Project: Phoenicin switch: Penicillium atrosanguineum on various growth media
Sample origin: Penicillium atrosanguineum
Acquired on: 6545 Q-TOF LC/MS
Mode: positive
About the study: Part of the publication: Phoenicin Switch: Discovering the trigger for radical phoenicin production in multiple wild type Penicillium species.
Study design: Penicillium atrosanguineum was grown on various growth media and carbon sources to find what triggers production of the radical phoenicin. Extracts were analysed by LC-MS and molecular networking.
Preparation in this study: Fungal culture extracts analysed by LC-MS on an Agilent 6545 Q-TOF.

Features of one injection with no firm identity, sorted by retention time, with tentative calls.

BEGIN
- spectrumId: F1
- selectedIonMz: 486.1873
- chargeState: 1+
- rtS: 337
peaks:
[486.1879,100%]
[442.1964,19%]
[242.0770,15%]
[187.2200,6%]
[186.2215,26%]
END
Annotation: C27H29NNaO6+; most likely C27H29NO6 as [M+Na]+. No structure assigned. Another ion of the same compound would help confirm this.
Peak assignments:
m/z 242.0770 C12H13NNaO3+
m/z 442.1964 C26H29NNaO4+ loss of CO2
m/z 486.1879 C27H29NNaO6+ precursor

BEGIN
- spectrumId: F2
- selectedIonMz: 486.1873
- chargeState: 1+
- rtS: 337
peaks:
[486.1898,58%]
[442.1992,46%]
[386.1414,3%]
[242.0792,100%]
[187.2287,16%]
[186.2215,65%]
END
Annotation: C27H29NNaO6+; most likely C27H29NO6 as [M+Na]+. No structure assigned. Another ion of the same compound would help confirm this.
Peak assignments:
m/z 442.1992 C26H29NNaO4+ loss of CO2
m/z 486.1898 C27H29NNaO6+ precursor

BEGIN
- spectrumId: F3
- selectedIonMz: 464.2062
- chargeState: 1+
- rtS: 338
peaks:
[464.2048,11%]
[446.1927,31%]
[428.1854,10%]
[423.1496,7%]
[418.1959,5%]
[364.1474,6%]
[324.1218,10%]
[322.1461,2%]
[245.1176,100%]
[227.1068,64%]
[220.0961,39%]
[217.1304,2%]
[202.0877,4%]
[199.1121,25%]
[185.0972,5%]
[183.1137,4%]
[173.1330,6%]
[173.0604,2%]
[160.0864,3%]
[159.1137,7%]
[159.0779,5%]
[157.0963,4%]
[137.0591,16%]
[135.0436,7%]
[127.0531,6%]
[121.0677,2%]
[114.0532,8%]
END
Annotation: C27H30NO6+; most likely C27H29NO6 as [M+H]+. No structure assigned.
Peak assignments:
m/z 127.0531 C10H7+
m/z 135.0436 C8H7O2+
m/z 137.0591 C8H9O2+
m/z 173.1330 C13H17+
m/z 199.1121 C14H15O+
m/z 220.0961 C12H14NO3+
m/z 227.1068 C15H15O2+
m/z 245.1176 C15H17O3+
m/z 324.1218 C19H18NO4+ loss of C8H12O2
m/z 428.1854 C27H26NO4+ loss of 2 H2O
m/z 446.1927 C27H28NO5+ loss of H2O
m/z 464.2048 C27H30NO6+ precursor
